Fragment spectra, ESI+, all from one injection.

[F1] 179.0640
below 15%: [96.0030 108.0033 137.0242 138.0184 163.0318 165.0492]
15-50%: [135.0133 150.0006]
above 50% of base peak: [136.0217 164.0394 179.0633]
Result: Tentatively N,N-dimethyl-1,3-benzothiazol-2-amine, CN(C)c1nc2ccccc2s1 (C9H10N2S, [M+H]+). Confidence 0.67. Eluted at 3.4 min.
Possible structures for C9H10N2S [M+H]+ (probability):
- N,N-dimethyl-1,3-benzothiazol-2-amine, CN(C)c1nc2ccccc2s1 0.67
- other 0.33
Fragment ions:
- 135.0133 = C7H5NS+•
- 136.0217 = C7H6NS+
- 163.0318 = C8H7N2S+
- 164.0394 = C8H8N2S+•
- 179.0633 = C9H11N2S+ precursor

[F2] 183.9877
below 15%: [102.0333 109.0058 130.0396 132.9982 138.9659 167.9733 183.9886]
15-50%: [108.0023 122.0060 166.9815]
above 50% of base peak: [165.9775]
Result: Tentatively 2-hydroxysulfanyl-1,3-benzothiazole, OSc1nc2ccccc2s1 (C7H5NOS2, [M+H]+). Confidence 0.60. Eluted at 4.4 min.
Possible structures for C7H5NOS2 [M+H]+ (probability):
- 2-hydroxysulfanyl-1,3-benzothiazole, OSc1nc2ccccc2s1 0.60
- other 0.40
Fragment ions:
- 108.0023 = C6H4S+•
- 122.0060 = C6H4NS+
- 165.9775 = C7H4NS2+
- 183.9886 = C7H6NOS2+ precursor

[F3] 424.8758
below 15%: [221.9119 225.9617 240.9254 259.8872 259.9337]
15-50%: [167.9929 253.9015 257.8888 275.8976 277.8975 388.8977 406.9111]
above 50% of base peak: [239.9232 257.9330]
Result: Likely inorganic or metal-containing ion. Confidence 0.80. Eluted at 4.4 min.

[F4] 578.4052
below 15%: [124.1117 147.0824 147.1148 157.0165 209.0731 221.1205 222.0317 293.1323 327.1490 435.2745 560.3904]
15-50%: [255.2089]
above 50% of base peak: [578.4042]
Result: Tentative composition C33H56NO7+. Eluted at 4.6 min.

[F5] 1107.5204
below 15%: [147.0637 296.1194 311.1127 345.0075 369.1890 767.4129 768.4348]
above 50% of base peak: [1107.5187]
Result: Composition C50H84NaO25+; not identified further. Likely class: Prenol lipids. Another ion of the same compound would help confirm this. Confidence 0.98. Eluted at 5.2 min.
Fragment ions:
- 296.1194 = C22H16O+•
- 311.1127 = C15H19O7+
- 1107.5187 = C50H84NaO25+ precursor

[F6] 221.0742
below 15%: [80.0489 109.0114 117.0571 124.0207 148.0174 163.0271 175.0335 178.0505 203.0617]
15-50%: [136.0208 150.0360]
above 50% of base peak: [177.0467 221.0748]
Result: Composition C11H13N2OS+; not identified further. This scan alone may not settle the call. Eluted at 5.2 min.

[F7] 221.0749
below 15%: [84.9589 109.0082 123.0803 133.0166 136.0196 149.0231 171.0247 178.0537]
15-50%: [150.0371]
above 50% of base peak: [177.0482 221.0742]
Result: Tentatively 2-(4-Morpholinyl)benzothiazole, c1ccc2sc(N3CCOCC3)nc2c1 (C11H12N2OS, [M+H]+). Likely class: Benzothiazoles. Confidence 0.63. Eluted at 5.7 min.
Possible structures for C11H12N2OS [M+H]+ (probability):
- 2-(4-Morpholinyl)benzothiazole, c1ccc2sc(N3CCOCC3)nc2c1 0.63
- other 0.37
Fragment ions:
- 123.0803 = C8H11O+
- 150.0371 = C8H8NS+
- 177.0482 = C9H9N2S+
- 221.0742 = C11H13N2OS+ precursor

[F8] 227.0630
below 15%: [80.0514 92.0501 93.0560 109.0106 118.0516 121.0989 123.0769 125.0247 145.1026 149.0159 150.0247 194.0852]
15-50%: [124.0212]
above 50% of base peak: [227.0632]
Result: Tentatively N-phenyl-1,3-benzothiazol-2-amine, c1ccc(Nc2nc3ccccc3s2)cc1 (C13H10N2S, [M+H]+). Likely class: Benzothiazoles. Confidence 0.55. Eluted at 6.2 min.
Possible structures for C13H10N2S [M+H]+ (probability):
- N-phenyl-1,3-benzothiazol-2-amine, c1ccc(Nc2nc3ccccc3s2)cc1 0.55
- other 0.45
Fragment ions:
- 92.0501 = C6H6N+
- 109.0106 = C6H5S+
- 124.0212 = C6H6NS+
- 149.0159 = C7H5N2S+
- 150.0247 = C7H6N2S+•
- 227.0632 = C13H11N2S+ precursor

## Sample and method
Source given for the study: food metagenome
Acquired on: maXis
Preparation in this study: Ethanol extraction; C18 reversed-phase UHPLC; Bruker maXis Impact QTOF, positive polarity, LC-MS and LC-MS/MS.
Sample metadata: material: food; setting: Amazon food; food: Red meat; extract: ethanol; method: C18 RP-UHPLC, maXis Impact, positive mode
Data set: UrbanizationGradient Foods
Keywords: food, amazon
MassIVE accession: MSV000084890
